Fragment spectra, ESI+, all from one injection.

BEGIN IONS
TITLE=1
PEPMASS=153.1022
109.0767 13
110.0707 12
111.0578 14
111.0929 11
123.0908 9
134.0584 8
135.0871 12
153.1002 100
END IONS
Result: Best ion formula, uncertain: C8H13N2O+. Retention 555 s.

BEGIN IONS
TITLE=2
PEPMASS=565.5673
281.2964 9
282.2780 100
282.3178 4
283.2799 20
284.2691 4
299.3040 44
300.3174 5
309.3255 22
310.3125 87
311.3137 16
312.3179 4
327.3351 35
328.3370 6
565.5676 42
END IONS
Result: [M+H]+ of C36H72N2O2; probably N-[2-(hexadecanoylamino)ethyl]octadecanamide, CCCCCCCCCCCCCCCCCC(=O)NCCNC(=O)CCCCCCCCCCCCCCC or a near isomer. Class: Fatty Acyls. This scan alone may not settle the call. Retention 565 s.
Peaks: m/z 565.5676 C36H73N2O2+ precursor | m/z 327.3351 C20H43N2O+ | m/z 309.3255 C20H41N2+ | m/z 299.3040 C18H39N2O+ | m/z 282.2780 C18H36NO+
Ranked candidates for C36H72N2O2 [M+H]+: N-[2-(hexadecanoylamino)ethyl]octadecanamide, CCCCCCCCCCCCCCCCCC(=O)NCCNC(=O)CCCCCCCCCCCCCCC 74% | something else 26%

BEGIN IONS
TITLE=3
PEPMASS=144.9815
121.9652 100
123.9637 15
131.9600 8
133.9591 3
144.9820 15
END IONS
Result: Reads as inorganic or metal-containing ion. Retention 576 s.

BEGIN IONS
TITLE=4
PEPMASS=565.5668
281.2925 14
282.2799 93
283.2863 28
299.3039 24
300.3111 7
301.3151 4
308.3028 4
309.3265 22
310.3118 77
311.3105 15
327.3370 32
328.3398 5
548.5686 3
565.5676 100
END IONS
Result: The ion is C36H73N2O2+. This scan alone may not settle the call. Retention 565 s.

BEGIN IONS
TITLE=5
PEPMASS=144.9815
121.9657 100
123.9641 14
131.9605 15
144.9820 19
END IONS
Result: Reads as inorganic or metal-containing ion. Retention 565 s.

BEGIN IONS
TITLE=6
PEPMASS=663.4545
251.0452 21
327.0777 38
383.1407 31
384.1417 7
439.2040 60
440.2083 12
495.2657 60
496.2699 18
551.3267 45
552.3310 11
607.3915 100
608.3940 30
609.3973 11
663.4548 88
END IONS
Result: The ion is C42H64O4P+. Retention 572 s.

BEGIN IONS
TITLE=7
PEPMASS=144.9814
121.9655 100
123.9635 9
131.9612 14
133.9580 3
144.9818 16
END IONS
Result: Reads as inorganic or metal-containing ion. Retention 578 s.

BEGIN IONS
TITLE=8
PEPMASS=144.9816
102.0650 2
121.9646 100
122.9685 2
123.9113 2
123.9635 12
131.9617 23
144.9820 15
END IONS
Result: Reads as inorganic or metal-containing ion. Retention 575 s.

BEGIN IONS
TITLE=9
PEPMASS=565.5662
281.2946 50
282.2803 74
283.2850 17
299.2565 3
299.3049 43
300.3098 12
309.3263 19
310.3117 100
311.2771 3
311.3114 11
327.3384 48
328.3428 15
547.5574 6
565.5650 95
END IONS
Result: The ion is C36H73N2O2+. This scan alone may not settle the call. Retention 566 s.

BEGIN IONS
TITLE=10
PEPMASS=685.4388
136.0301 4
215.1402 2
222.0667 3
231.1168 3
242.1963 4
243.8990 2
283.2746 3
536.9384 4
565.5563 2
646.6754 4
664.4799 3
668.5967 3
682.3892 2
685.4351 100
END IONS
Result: Best ion formula, uncertain: C42H63NaO4P+. This ion alone may not settle the call. Retention 571 s.

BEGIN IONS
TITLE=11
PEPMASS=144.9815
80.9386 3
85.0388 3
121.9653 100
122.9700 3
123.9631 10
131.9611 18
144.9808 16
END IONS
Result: Reads as inorganic or metal-containing ion. Retention 570 s.

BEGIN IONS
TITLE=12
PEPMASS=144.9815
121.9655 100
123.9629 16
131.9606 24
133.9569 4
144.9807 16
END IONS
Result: Reads as inorganic or metal-containing ion. Retention 576 s.

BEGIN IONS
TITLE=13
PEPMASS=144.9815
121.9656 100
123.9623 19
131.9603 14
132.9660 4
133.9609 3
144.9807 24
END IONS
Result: Reads as inorganic or metal-containing ion. Retention 580 s.

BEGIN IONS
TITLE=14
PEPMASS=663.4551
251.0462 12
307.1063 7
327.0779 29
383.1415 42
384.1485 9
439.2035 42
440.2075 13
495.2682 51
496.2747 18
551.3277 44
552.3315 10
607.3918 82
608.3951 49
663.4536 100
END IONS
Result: The ion is C42H64O4P+. Retention 573 s.

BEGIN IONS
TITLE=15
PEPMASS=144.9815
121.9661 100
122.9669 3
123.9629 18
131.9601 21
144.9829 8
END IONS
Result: Reads as inorganic or metal-containing ion. Retention 577 s.

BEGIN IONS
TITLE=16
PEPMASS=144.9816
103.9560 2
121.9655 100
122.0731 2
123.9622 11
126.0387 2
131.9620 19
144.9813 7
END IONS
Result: Reads as inorganic or metal-containing ion. Retention 573 s.

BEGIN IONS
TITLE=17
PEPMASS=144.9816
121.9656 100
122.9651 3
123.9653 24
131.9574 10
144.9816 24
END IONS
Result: Reads as inorganic or metal-containing ion. Retention 579 s.

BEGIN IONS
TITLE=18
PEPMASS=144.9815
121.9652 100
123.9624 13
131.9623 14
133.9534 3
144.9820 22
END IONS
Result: Reads as inorganic or metal-containing ion. Retention 575 s.

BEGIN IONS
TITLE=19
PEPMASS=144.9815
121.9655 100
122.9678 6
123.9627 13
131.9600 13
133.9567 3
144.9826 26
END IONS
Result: Reads as inorganic or metal-containing ion. Retention 580 s.

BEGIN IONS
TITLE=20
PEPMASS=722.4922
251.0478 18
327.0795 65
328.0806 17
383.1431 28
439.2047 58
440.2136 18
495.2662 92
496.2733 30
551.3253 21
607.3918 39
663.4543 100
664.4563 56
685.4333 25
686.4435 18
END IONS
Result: Best ion formula, uncertain: C44H69NO5P+. Retention 573 s.

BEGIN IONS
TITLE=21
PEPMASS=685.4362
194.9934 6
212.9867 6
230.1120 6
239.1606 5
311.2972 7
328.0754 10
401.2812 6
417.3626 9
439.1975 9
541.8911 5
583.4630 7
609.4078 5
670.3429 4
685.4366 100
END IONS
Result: The ion is C42H63NaO4P+. This ion alone may not settle the call. Retention 574 s.

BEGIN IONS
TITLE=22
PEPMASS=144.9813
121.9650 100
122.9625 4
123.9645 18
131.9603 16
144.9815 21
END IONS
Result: Reads as inorganic or metal-containing ion. Retention 564 s.

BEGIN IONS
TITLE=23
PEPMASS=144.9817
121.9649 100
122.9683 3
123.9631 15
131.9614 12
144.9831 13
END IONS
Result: Reads as inorganic or metal-containing ion. Retention 559 s.

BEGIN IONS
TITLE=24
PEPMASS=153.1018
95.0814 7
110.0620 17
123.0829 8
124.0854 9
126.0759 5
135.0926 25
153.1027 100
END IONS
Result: Best ion formula, uncertain: C8H13N2O+. This scan alone may not settle the call. Retention 553 s.

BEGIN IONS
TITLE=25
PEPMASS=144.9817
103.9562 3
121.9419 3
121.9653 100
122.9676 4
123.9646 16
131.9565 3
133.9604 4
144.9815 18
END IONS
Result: Reads as inorganic or metal-containing ion. Retention 561 s.

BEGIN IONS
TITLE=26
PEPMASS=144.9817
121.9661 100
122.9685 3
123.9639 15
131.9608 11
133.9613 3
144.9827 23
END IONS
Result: Reads as inorganic or metal-containing ion. Retention 578 s.

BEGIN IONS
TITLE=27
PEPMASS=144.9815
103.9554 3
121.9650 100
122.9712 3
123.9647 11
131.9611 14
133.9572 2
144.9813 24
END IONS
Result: Reads as inorganic or metal-containing ion. Retention 566 s.

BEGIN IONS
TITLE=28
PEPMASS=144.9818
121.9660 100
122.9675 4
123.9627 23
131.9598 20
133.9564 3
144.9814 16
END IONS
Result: Reads as inorganic or metal-containing ion. Retention 558 s.

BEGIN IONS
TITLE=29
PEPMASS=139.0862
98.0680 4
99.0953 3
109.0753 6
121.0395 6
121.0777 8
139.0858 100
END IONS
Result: Best ion formula, uncertain: C7H11N2O+. This scan alone may not settle the call. Retention 568 s.

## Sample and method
Species named by the depositors: Escherichia coli
Mass spectrometer: maXis 4G
Run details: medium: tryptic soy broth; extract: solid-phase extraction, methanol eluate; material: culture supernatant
Title: AMG Bloom Attack
